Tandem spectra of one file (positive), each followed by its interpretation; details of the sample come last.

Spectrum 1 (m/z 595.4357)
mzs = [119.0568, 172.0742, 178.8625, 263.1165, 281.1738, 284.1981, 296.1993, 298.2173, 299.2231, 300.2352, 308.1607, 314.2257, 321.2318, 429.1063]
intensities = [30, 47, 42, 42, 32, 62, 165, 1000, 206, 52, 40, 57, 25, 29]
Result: Ion formula probably C40H55N2O2+. Class: Quinolines and derivatives. tR 283 s.
Peak formulas, by exact mass: m/z 172.0742 C11H10NO+ | m/z 263.1165 C17H15N2O+ | m/z 284.1981 C19H26NO+ | m/z 296.1993 C20H26NO+ | m/z 298.2173 C20H28NO+ | m/z 300.2352 C20H30NO+
Ranked candidates for C20H27NO [2M+H]+: CCCCCCCCC=CCc1cc(=O)c2ccccc2[nH]1, p=0.30 | something else, p=0.70

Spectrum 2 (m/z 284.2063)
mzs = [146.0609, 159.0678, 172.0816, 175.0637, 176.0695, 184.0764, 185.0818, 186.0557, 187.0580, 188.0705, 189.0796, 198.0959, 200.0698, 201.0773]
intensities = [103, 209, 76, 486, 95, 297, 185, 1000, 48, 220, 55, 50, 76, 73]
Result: Reads as calcium adduct ion (CaC15H32O2+). A better scan would help confirm this. tR 285 s.

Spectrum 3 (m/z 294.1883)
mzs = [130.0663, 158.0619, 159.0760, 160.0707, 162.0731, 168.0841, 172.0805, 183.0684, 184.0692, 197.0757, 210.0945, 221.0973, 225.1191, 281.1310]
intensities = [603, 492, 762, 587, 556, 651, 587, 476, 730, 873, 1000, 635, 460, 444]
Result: Ion formula probably C20H24NO+. A better scan would help confirm this. Much of the strong signal is not assigned to this ion. tR 271 s.

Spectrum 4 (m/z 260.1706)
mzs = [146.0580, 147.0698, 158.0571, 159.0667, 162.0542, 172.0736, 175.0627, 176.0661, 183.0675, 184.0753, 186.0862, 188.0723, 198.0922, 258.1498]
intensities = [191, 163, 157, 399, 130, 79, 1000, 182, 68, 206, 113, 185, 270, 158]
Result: Reads as calcium adduct ion (CaC15H26N+). tR 228 s.

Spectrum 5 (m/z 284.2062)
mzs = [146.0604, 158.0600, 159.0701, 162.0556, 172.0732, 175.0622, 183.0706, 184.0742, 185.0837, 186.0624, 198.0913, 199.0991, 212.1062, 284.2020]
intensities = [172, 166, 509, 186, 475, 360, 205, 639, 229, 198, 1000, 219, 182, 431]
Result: Reads as calcium adduct ion (CaC15H32O2+). A better scan would help confirm this. tR 258 s.

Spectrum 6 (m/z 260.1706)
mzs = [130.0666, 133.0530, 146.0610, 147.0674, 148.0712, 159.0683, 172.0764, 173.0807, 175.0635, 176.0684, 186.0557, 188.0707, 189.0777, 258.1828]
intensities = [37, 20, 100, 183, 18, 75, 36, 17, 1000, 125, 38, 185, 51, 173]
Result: Reads as calcium adduct ion (CaC15H26N+). A better scan would help confirm this. tR 251 s.

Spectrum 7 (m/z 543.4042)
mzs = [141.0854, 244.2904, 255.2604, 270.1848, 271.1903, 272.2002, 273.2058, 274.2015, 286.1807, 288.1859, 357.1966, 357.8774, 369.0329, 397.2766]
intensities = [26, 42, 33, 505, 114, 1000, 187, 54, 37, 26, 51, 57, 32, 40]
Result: Ion formula probably C36H51N2O2+. tR 270 s.
Peak formulas, by exact mass: m/z 270.1848 C18H24NO+ | m/z 272.2002 C18H26NO+ | m/z 357.1966 C24H25N2O+ (loss of C12H26O)
Ranked candidates for C18H25NO [2M+H]+: 2-Nonylquinolin-4(1h)-One, CCCCCCCCCc1cc(=O)c2ccccc2[nH]1, p=0.30 | something else, p=0.70

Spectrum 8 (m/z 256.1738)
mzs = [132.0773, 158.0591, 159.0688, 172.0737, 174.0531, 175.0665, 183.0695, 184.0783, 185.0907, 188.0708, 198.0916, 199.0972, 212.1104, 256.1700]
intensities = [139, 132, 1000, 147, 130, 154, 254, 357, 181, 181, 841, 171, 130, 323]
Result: Ion formula probably C17H22NO+. tR 229 s.
Peak formulas, by exact mass: m/z 158.0591 C10H8NO+ (loss of C7H14) | m/z 172.0737 C11H10NO+ (loss of C6H12) | m/z 198.0916 C13H12NO+ (loss of C4H10) | m/z 256.1700 precursor

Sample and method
Organism or sample type: Pseudomonas aeruginosa
MS platform: microTOF LC
Extract: ethyl acetate/methanol
Strain: PA14
Genotype: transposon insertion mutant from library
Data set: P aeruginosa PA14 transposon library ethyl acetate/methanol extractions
